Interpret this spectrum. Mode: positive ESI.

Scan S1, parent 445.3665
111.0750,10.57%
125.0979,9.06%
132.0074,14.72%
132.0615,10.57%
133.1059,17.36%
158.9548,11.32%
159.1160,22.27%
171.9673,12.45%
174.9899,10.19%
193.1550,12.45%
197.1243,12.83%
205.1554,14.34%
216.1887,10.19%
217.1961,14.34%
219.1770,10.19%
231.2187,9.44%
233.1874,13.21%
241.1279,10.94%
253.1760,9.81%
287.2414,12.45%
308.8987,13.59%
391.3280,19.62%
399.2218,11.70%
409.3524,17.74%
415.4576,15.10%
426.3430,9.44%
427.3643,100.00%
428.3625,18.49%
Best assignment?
Best ion formula, uncertain: C29H49O3+. Some main peaks are unassigned, so the spectrum may be mixed. Elutes at 409 s.

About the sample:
Sample origin: Mus musculus
Acquired on: maXis
Study design: Untargeted metabolomics of mouse tissues (feces, cecum, small and fetal intestine, placenta, brain) in a murine model of autism. Dams were given Streptococcus or saline, and PIC or saline control treatments, and offspring and maternal samples were profiled.
Project: CalTech murine model autism study
